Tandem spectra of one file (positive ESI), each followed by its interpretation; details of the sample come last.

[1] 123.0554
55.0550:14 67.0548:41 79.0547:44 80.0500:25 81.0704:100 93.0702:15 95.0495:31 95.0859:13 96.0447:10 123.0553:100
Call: Composition C6H7N2O+; not identified further. tR 0.1 min.

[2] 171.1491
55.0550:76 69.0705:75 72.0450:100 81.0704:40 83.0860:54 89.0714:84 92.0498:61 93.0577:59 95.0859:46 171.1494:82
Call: Ion formula probably C9H19N2O+. tR 0.1 min.
Annotated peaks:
- 55.0550 C4H7+
- 69.0705 C5H9+
- 72.0450 C3H6NO+
- 81.0704 C6H9+
- 83.0860 C6H11+
- 89.0714 C3H9N2O+
- 92.0498 C6H6N+
- 93.0577 C6H7N+•
- 95.0859 C7H11+
- 171.1494 C9H19N2O+ (precursor)

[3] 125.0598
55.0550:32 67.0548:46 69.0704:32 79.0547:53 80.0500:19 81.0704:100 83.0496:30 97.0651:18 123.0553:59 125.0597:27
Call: Ion C7H9O2+, likely [M+H]+ of C7H8O2; structure open. tR 0.2 min.
Annotated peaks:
- 55.0550 C4H7+
- 67.0548 C5H7+
- 69.0704 C5H9+
- 79.0547 C6H7+
- 81.0704 C6H9+
- 83.0496 C5H7O+
- 97.0651 C6H9O+
- 125.0597 C7H9O2+ (precursor)
Structure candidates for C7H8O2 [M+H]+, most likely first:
- 8% Gastrodigenin, OCc1ccc(O)cc1
- 7% Methylhydroquinone, Cc1cc(O)ccc1O
- 4% 3-hydroxybenzyl alcohol, OCc1cccc(O)c1
- 3% Salicyl alcohol, OCc1ccccc1O
- 78% something else

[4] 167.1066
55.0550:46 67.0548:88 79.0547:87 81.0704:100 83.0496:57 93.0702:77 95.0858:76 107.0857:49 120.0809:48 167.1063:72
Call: Neutral losses: C2H4O2 to 107.0857. By mass alone: 120.0809 C8H10N+, 107.0857 C8H11+, 95.0858 C7H11+, 93.0702 C7H9+, 83.0496 C5H7O+, 81.0704 C6H9+, 79.0547 C6H7+, 67.0548 C5H7+, 55.0550 C4H7+. tR 0.1 min.

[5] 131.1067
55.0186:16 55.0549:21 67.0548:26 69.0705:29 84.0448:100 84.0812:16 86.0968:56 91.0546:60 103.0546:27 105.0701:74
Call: By mass alone: 86.0968 C5H12N+, 84.0812 C5H10N+, 69.0705 C5H9+, 55.0549 C4H7+. tR 0.1 min.

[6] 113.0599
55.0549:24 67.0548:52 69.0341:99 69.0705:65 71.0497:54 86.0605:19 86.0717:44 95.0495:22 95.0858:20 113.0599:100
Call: Ion formula probably C6H9O2+. tR 0.1 min.
Annotated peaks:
- 55.0549 C4H7+
- 67.0548 C5H7+
- 69.0341 C4H5O+
- 69.0705 C5H9+
- 71.0497 C4H7O+
- 95.0495 C6H7O+
- 113.0599 C6H9O2+ (precursor)

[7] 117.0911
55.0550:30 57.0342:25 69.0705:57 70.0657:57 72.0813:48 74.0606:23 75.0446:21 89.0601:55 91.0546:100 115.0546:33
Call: Neutral losses: C2H4 to 89.0601, C3H6 to 75.0446. By mass alone: 89.0601 C4H9O2+, 75.0446 C3H7O2+, 74.0606 C3H8NO+, 72.0813 C4H10N+, 70.0657 C4H8N+, 69.0705 C5H9+, 57.0342 C3H5O+, 55.0550 C4H7+. tR 0.1 min.

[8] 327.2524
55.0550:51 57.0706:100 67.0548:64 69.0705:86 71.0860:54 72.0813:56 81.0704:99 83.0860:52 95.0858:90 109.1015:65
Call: Ion C19H35O4+, likely [M+H]+ of C19H34O4; structure open. tR 0.1 min.
Annotated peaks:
- 55.0550 C4H7+
- 57.0706 C4H9+
- 67.0548 C5H7+
- 69.0705 C5H9+
- 71.0860 C5H11+
- 81.0704 C6H9+
- 83.0860 C6H11+
- 95.0858 C7H11+
- 109.1015 C8H13+

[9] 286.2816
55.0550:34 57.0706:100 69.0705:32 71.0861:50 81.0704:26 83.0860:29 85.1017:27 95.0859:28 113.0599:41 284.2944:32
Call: By mass alone: 85.1017 C6H13+, 83.0860 C6H11+, 81.0704 C6H9+, 71.0861 C5H11+, 69.0705 C5H9+, 57.0706 C4H9+, 55.0550 C4H7+. tR 0.1 min.

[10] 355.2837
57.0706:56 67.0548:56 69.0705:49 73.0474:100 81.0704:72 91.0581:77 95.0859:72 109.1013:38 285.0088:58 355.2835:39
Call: Composition C21H39O4+; not identified further. tR 0.1 min.
Annotated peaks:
- 57.0706 C4H9+
- 67.0548 C5H7+
- 69.0705 C5H9+
- 81.0704 C6H9+
- 95.0859 C7H11+
- 109.1013 C8H13+
- 355.2835 C21H39O4+ (precursor)

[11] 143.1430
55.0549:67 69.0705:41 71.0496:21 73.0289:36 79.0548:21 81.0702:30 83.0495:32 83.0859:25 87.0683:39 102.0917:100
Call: By mass alone: 83.0859 C6H11+, 71.0496 C4H7O+, 69.0705 C5H9+, 55.0549 C4H7+. tR 0.0 min.

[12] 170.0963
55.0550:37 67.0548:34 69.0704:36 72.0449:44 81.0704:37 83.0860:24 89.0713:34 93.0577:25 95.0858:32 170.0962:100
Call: Composition C12H12N+; not identified further. tR 0.2 min.

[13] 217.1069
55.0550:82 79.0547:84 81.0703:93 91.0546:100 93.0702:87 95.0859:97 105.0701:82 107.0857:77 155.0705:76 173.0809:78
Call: [M+H]+ of C10H16O5; a weak lead is Lactone G (AA-DEG), O=C1CCCCC(=O)OCCOCCO1 or something close to it. This scan alone may not settle the call. tR 0.1 min.
Annotated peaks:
- 55.0550 C4H7+
- 79.0547 C6H7+
- 81.0703 C6H9+
- 91.0546 C7H7+
- 93.0702 C7H9+
- 95.0859 C7H11+
- 105.0701 C8H9+
- 107.0857 C8H11+
- 155.0705 C8H11O3+
- 173.0809 C8H13O4+
Structure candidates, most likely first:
- 25% Lactone G (AA-DEG), O=C1CCCCC(=O)OCCOCCO1 as [M+H]+
- 11% bis(2-hydroxyethyl) hexanedioate, O=C(CCCCC(=O)OCCO)OCCO as [M+H-H2O]+
- 64% something else

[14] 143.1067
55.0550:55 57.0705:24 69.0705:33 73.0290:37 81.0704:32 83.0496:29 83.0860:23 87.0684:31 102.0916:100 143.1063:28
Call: Neutral losses: C2H4O2 to 83.0860. By mass alone: 102.0916 C5H12NO+, 83.0860 C6H11+, 83.0496 C5H7O+, 81.0704 C6H9+, 73.0290 C3H5O2+, 69.0705 C5H9+, 57.0705 C4H9+, 55.0550 C4H7+. tR 0.0 min.

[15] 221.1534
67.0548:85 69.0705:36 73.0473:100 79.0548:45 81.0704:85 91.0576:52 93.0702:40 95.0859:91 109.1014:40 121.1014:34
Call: Composition C14H21O2+; not identified further. tR 0.1 min.
Annotated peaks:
- 67.0548 C5H7+
- 69.0705 C5H9+
- 79.0548 C6H7+
- 81.0704 C6H9+
- 93.0702 C7H9+
- 95.0859 C7H11+
- 109.1014 C8H13+
- 121.1014 C9H13+

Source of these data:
Organism or sample type: Mus musculus
MS platform: Q Exactive
Extract: dichloromethane-methanol (3:1)
Material: heart slices
Method: C8 column, positive mode, Q Exactive
Title: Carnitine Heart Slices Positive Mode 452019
